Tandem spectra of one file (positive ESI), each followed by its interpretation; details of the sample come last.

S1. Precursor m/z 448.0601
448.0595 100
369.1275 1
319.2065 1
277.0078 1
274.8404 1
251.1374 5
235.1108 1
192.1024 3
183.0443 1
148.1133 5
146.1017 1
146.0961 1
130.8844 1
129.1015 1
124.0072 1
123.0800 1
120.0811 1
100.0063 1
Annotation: Fragments with one fitting formula: 146.0961 C10H12N+, 120.0811 C8H10N+. Possible markers: 120.0811 (phenylalanine immonium). No formula scored well. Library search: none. It comes off at 8.9 min. Collision energy 15.

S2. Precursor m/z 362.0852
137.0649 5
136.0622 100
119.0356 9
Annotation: Ion C11H17N5O7P+, likely [M+H]+ of C11H16N5O7P; structure open. It comes off at 8.6 min. Collision energy 15.
Peaks:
- 119.0356 C5H3N4+
- 136.0622 C5H6N5+
Chance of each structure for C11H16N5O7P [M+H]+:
- COP(=O)(O)OCC1OC(n2cnc3c(N)ncnc32)C(O)C1O 7%
- 2'-O-methyladenosine 5'-monophosphate, COC1C(O)C(COP(=O)(O)O)OC1n1cnc2c(N)ncnc21 6%
- Nc1ncnc2c1ncn2C1OC(C(O)CP(=O)(O)O)C(O)C1O 3%
- other 84%

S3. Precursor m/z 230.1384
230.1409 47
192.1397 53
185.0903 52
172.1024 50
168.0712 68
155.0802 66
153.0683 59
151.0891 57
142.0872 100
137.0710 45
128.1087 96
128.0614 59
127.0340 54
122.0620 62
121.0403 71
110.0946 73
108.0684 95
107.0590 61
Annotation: Tentative composition C11H20NO4+. Much of the strong signal is not assigned to this ion. It comes off at 8.6 min. Collision energy 15.

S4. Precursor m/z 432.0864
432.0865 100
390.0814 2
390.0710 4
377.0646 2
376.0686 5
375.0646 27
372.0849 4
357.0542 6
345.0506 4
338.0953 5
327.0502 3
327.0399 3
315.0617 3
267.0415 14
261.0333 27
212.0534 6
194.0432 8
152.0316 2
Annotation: Ion C14H23N3NaO7S2+, likely [M+Na]+ of C14H23N3O7S2; structure open. This scan alone may not settle the call. It comes off at 8.9 min. Collision energy 15.
Peaks:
- 194.0432 C7H9NNaO4+
- 267.0415 C9H12N2NaO4S+ (C5H11NO3S lost)
- 315.0617 C10H16N2NaO6S+ (C4H7NOS lost)
- 327.0399 C11H14NNaO7S+•
- 327.0502 C10H14N3NaO6S+•
- 372.0849 C12H19N3NaO7S+ (C2H4S lost)
- 390.0814 C14H20N3O6S2+ (H3NaO lost)
- 432.0865 C14H23N3NaO7S2+ precursor
Chance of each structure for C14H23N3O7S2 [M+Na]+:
- CCSSCC(NC(=O)CCC(NC(C)=O)C(=O)O)C(=O)NCC(=O)O (in silico) 16%
- other 84%

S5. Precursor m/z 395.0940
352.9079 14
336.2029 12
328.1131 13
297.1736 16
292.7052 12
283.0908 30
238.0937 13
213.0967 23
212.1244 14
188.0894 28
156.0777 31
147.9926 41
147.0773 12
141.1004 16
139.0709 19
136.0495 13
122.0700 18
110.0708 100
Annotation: Fragments with one fitting formula: 110.0708 C5H8N3+. Possible markers: 110.0708 (histidine immonium). No formula scored well. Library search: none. It comes off at 8.9 min. Collision energy 15.

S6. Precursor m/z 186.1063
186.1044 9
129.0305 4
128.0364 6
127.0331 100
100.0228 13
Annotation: Tentative composition C8H16N3S+. It comes off at 9.0 min. Collision energy 15.
Peaks:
- 100.0228 C4H6NS+ (C4H10N2 lost)
- 127.0331 C5H7N2S+ (C3H9N lost)
- 186.1044 C8H16N3S+ precursor

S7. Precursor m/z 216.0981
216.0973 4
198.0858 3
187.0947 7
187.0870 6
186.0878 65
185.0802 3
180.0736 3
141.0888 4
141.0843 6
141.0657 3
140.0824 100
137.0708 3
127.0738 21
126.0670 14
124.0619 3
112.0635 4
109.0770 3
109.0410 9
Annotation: Mass differences fit CH2O to 186.0878. Tentative formulas, best first: C8H14N3O4+ 0.79. The first would be C8H13N3O4 as [M+H]+. Under C8H14N3O4+: assigned ions: 186.0878 C7H12N3O3+, 140.0824 C6H10N3O+, 126.0670 C5H8N3O+. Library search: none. It comes off at 8.9 min. Collision energy 15.

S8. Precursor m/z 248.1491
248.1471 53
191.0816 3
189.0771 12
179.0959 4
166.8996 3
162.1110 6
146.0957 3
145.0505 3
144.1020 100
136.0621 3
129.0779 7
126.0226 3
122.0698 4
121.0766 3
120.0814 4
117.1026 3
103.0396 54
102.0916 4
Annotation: Mass differences fit C3H9N to 189.0771. Tentative formulas, best first: C11H22NO5+ 0.68. The first would be C11H21NO5 as [M+H]+. Under C11H22NO5+: main product ions: 189.0771 C8H13O5+, 144.1020 C7H14NO2+, 103.0396 C4H7O3+. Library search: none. It comes off at 8.7 min. Collision energy 15.

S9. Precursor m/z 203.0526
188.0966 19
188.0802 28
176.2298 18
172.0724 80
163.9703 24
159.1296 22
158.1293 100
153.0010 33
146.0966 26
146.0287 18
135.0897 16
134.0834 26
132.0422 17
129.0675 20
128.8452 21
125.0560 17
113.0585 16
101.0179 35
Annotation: No formula scored well. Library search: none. It comes off at 8.8 min. Collision energy 15.

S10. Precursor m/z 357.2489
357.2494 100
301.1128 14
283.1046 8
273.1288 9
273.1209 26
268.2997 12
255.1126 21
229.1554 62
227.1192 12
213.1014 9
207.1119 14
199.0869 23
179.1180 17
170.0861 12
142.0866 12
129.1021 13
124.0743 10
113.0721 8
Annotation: Fragments with one fitting formula: 142.0866 C7H12NO2+. No formula scored well. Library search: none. It comes off at 8.9 min. Collision energy 15.

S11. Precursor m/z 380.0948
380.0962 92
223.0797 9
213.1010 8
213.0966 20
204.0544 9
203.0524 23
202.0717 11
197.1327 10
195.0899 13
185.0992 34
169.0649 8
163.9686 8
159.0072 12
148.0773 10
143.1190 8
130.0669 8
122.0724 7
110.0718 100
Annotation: Fragments with one fitting formula: 143.1190 C7H15N2O+. No formula scored well. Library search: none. It comes off at 8.8 min. Collision energy 15.

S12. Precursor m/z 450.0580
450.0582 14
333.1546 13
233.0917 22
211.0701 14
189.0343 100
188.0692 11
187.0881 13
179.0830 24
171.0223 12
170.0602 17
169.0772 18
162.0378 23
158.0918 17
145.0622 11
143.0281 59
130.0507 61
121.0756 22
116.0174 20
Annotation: Fragments with one fitting formula: 130.0507 C5H8NO3+. No formula scored well. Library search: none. It comes off at 8.9 min. Collision energy 15.

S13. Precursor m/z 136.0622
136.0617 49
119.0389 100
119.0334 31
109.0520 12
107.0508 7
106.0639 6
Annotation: Composition C5H6N5+; not identified further. This scan alone may not settle the call. It comes off at 8.6 min. Collision energy 15.

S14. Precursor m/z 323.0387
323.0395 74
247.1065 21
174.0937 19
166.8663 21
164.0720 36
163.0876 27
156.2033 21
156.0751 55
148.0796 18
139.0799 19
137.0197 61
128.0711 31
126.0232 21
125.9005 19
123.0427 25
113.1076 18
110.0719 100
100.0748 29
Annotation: Fragments with one fitting formula: 113.1076 C6H13N2+. No formula scored well. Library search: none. It comes off at 8.7 min. Collision energy 15.

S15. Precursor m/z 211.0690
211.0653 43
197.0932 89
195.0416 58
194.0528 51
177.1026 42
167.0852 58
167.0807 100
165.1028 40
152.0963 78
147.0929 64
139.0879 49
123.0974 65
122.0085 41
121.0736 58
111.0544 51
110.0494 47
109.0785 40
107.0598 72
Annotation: Mass differences fit CO2 to 167.0807. No formula scored well. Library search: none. It comes off at 8.7 min. Collision energy 15.

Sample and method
Instrument: Waters SYNAPT G2-S
